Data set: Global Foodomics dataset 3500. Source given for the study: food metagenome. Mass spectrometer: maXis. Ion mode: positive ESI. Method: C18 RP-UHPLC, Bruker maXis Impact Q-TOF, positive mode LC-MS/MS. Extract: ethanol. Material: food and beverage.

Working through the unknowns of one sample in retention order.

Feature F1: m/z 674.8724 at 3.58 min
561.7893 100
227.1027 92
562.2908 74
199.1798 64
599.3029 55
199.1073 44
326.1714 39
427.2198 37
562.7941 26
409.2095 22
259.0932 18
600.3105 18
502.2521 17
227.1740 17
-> Formula: undetermined. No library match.

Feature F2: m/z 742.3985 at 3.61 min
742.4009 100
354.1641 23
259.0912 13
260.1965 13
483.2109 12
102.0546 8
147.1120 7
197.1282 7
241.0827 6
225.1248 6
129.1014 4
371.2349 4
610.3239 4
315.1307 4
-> By mass alone: 147.1120 C6H15N2O2+, 102.0546 C4H8NO2+. Formula: undetermined. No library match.

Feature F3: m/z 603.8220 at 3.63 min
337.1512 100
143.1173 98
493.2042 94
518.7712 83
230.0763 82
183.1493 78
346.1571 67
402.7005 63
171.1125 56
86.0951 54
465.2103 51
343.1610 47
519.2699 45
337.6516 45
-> By mass alone: 171.1125 C8H15N2O2+, 143.1173 C7H15N2O+. Formula: undetermined. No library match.

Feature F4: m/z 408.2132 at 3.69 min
166.0858 100 C9H12NO2+
86.0967 89 C5H12N+
215.1391 73 C10H19N2O3+
277.1172 71 C14H17N2O4+
120.0802 60 C8H10N+
231.1120 54 C13H15N2O2+
129.1008 20 C6H13N2O+
243.1319 20 C11H19N2O4+
84.0453 19
110.0705 16 C5H8N3+
102.0538 15 C4H8NO2+
278.1212 9
167.0873 8
310.1390 8 C14H20N3O5+
-> Ion C20H30N3O6+, likely [M+H]+ of C20H29N3O6; structure open. Confidence 0.99.
Structure candidates for C20H29N3O6 [M+H]+, most likely first: 17% Ile-Glu-Phe, CCC(C)C(N)C(=O)NC(CCC(=O)O)C(=O)NC(Cc1ccccc1)C(=O)O | 13% Leu-Glu-Phe, CC(C)CC(N)C(=O)NC(CCC(=O)O)C(=O)NC(Cc1ccccc1)C(=O)O | 70% none of these

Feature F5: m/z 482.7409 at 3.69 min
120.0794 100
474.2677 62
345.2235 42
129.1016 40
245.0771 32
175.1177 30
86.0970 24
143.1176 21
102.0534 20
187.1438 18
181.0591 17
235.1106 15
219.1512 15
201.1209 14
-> By mass alone: 143.1176 C7H15N2O+, 129.1016 C6H13N2O+. Formula: undetermined. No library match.

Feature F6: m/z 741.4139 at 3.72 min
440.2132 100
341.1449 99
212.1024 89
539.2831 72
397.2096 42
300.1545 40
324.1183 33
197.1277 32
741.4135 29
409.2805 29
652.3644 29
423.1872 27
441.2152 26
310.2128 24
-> Formula: undetermined. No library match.

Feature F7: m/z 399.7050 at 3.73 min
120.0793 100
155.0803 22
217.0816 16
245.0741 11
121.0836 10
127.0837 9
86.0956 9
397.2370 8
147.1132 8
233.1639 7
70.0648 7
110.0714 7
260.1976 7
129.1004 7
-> By mass alone: 86.0956 C5H12N+, 70.0648 C4H8N+. Formula: undetermined. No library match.

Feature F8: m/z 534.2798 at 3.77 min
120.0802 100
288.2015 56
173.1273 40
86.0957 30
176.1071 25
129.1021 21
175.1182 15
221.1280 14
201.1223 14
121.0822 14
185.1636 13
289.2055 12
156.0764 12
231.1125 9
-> By mass alone: 129.1021 C6H13N2O+, 120.0802 C8H10N+, 86.0957 C5H12N+. Formula: undetermined. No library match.

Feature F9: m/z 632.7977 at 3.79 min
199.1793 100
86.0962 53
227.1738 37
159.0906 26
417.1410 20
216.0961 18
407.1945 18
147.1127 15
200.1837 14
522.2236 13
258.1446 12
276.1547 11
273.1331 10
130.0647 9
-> By mass alone: 159.0906 C10H11N2+, 147.1127 C6H15N2O2+, 130.0647 C9H8N+, 86.0962 C5H12N+. Formula: undetermined. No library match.

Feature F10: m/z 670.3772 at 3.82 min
212.1019 100 C9H14N3O3+
341.1448 89 C14H21N4O6+
440.2138 81
324.1189 36
227.1020 30 C10H15N2O4+
326.1718 29 C16H20N7O+
195.0753 22 C9H11N2O3+
539.2842 21
423.1862 21 C19H27N4O7+
670.3776 21 C30H52N7O10+ precursor
441.2160 17
342.1499 14
412.2195 13 C20H32N2O7+•
323.1314 12 C13H23O9+
-> Ion formula probably C30H52N7O10+. Confidence 0.69.

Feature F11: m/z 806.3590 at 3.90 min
261.0896 100
344.1436 62
604.2271 54 C24H38N5O11S+
233.0943 52
806.3565 31 C33H56N7O14S+ precursor
717.3146 25
374.1736 21
489.2005 21
473.1868 18
262.0919 16
229.1181 16
689.3162 13 C29H49N6O11S+
86.0953 13 C5H12N+
605.2303 13
-> Ion formula probably C33H56N7O14S+. Confidence 0.69.

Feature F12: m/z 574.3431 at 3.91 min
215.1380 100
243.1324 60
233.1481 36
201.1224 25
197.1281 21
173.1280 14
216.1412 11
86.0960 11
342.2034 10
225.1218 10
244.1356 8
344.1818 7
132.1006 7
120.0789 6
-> By mass alone: 173.1280 C8H17N2O2+, 86.0960 C5H12N+. Formula: undetermined. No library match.

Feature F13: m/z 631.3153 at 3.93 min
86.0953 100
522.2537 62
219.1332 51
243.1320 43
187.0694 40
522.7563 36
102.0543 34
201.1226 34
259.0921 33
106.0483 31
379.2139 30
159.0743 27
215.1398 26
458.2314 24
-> By mass alone: 102.0543 C4H8NO2+. Formula: undetermined. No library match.

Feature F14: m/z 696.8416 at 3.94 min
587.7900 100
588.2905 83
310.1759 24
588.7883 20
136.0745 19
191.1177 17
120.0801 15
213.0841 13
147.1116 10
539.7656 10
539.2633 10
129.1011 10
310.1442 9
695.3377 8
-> By mass alone: 147.1116 C6H15N2O2+, 120.0801 C8H10N+. Formula: undetermined. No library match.

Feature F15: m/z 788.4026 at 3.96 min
600.2856 100 C26H42N5O11+
487.2022 67
229.1166 65 C10H17N2O4+
471.2448 52
372.1747 51
342.2022 47
243.1328 47 C11H19N2O4+
788.4016 44 C34H58N7O14+ precursor
259.0907 44 C10H15N2O6+
358.1596 42
601.2863 37
713.3717 36 C32H53N6O12+
201.1223 36 C9H17N2O3+
86.0959 35 C5H12N+
-> Ion C34H58N7O14+, likely [M+H]+ of C34H57N7O14; structure open. Confidence 0.80.

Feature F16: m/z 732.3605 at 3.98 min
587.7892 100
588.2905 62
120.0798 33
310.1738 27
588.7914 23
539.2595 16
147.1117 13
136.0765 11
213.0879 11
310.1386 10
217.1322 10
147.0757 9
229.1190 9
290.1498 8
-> By mass alone: 147.1117 C6H15N2O2+, 147.0757 C5H11N2O3+, 120.0798 C8H10N+. Formula: undetermined. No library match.

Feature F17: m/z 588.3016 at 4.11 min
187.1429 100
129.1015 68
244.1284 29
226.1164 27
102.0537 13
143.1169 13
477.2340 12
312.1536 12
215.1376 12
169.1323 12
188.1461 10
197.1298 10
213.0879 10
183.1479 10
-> Formula: undetermined. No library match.

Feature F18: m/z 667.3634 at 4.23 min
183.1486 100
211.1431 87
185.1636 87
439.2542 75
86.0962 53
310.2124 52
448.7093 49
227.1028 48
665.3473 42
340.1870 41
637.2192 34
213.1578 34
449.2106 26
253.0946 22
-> By mass alone: 86.0962 C5H12N+. Formula: undetermined. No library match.

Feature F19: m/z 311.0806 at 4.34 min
156.0759 100 C6H10N3O2+ (piece *Nc1cc(OC)nc(OC)n1)
108.0439 42 C6H6NO+
156.0107 34 C6H6NO2S+ (piece *S(=O)(=O)c1ccc(N)cc1)
311.0799 17 C12H15N4O4S+ precursor
154.0603 12 C6H8N3O2+ (piece *Nc1cc(OC)nc(OC)n1)
245.1023 11 C12H13N4O2+
92.0493 10 C6H6N+ (piece *c1ccc(N)cc1)
173.0576 9
218.0223 8 C6H8N3O4S+ (piece *S(=O)(=O)Nc1cc(OC)nc(OC)n1)
155.0679 7
157.0789 6
230.0789 5
141.0527 5
127.0491 4 C5H7N2O2+
-> Likely Sulfadimethoxine, COc1cc(NS(=O)(=O)c2ccc(N)cc2)nc(OC)n1 (C12H14N4O4S, [M+H]+). Likely class: Benzene and substituted derivatives. Confidence 0.79.
Structure candidates for C12H14N4O4S [M+H]+, most likely first: 79% Sulfadimethoxine, COc1cc(NS(=O)(=O)c2ccc(N)cc2)nc(OC)n1 | 9% sulphamoprine, COc1cc(OC)nc(NS(=O)(=O)c2ccc(N)cc2)n1 | 5% Sulfadoxine, COc1ncnc(NS(=O)(=O)c2ccc(N)cc2)c1OC | 7% none of these

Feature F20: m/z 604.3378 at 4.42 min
229.1172 100 C10H17N2O4+
360.1587 59
104.0518 32 C4H10NS+
201.1234 25 C9H17N2O3+
217.1365 23 C10H21N2OS+
230.1201 17
247.0744 16
86.0964 15 C5H12N+
245.1312 14
245.1877 14 C15H23N3+•
473.2403 14 C21H37N4O6S+
361.1640 12
219.0786 11
376.2249 7
-> Ion C27H50N5O8S+, likely [M+H]+ of C27H49N5O8S; structure open. Confidence 0.89.

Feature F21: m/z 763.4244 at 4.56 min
233.1645 100 C14H21N2O+
261.1595 99 C15H21N2O2+
519.2454 63
259.0902 56 C8H13N5O5+•
390.2027 56
372.1783 52 C21H26NO5+
243.1328 47 C11H19N2O4+
120.0804 42 C8H10N+
245.1847 30 C12H25N2O3+
632.3259 30 C31H46N5O9+
763.4233 29 C37H59N6O11+ precursor
604.3305 27 C30H46N5O8+
234.1684 25
215.1368 24
-> Ion C37H59N6O11+, likely [M+H]+ of C37H58N6O11; structure open. Confidence 0.85.

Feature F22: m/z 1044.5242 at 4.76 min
703.2935 100
342.2392 98 C18H28N7+
1044.5231 78 C49H74N9O16+ precursor
328.1139 51
704.3001 36
816.4133 35
211.1431 30 C11H19N2O2+
475.1848 28
489.3069 24
817.4147 22
675.2972 17
343.2432 17
447.1891 16
476.1852 16
-> Ion formula probably C49H74N9O16+. Confidence 0.69.

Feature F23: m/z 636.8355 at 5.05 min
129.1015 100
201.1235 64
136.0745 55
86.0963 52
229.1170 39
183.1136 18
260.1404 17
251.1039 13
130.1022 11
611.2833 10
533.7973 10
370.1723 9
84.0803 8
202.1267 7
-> By mass alone: 129.1015 C6H13N2O+, 86.0963 C5H12N+, 84.0803 C5H10N+. Formula: undetermined. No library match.

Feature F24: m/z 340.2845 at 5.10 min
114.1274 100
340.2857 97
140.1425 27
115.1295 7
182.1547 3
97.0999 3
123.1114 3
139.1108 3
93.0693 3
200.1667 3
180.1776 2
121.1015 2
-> Formula candidates: C20H38NO3+, score 0.83. Top candidate: [M+H]+ of C20H37NO3. If C20H38NO3+: main product ions: 140.1425 C9H18N+, 114.1274 C7H16N+. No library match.

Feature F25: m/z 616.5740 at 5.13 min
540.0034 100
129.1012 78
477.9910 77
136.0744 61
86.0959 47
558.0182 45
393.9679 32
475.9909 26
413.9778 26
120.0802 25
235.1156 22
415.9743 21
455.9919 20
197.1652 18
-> By mass alone: 120.0802 C8H10N+, 86.0959 C5H12N+. Formula: undetermined. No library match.

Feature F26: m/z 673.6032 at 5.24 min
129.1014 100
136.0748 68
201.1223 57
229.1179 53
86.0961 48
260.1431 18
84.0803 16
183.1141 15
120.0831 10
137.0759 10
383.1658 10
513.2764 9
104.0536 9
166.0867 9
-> By mass alone: 86.0961 C5H12N+, 84.0803 C5H10N+. Formula: undetermined. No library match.

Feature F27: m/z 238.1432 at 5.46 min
178.1218 100 C11H16NO+
136.1110 29 C9H14N+
148.0736 21
179.1242 11
109.0631 9
238.1430 8 C13H20NO3+ precursor
150.1252 6
108.0794 5 C7H10N+
137.1143 4
137.0959 4 C9H13O+
149.0826 4
94.0647 3
119.0859 3
120.0799 3
-> Ion C13H20NO3+, likely [M+H]+ of C13H19NO3; structure open. Confidence 0.85.

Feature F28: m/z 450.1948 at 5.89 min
362.1428 100
266.0482 77 C12H12NO4S+
290.1201 66 C16H20NO2S+
292.0642 46
280.0638 41 C13H14NO4S+
408.1468 41 C20H26NO6S+
336.1269 38
363.1450 24
240.0309 24 C10H10NO4S+
344.1315 16 C19H22NO3S+
316.1358 15 C18H22NO2S+
361.1339 14 C19H23NO4S+•
292.1007 13
291.1245 12
-> Ion formula probably C23H32NO6S+. Confidence 0.75.

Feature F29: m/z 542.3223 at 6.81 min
184.0722 100 C5H15NO4P+
104.1061 21 C5H14NO+
483.2483 17 C25H40O7P+
484.2447 8 C24H39NO7P+
124.9992 7 C2H6O4P+
86.0953 6 C5H12N+
426.2001 6
526.3322 5
185.0729 4
146.9812 4
217.0590 4
484.1579 4
473.1979 4
542.3262 2 C28H49NO7P+ precursor
-> Probably LPC 20:5, C28H48NO7P, as [M+H]+. Confidence 0.80.
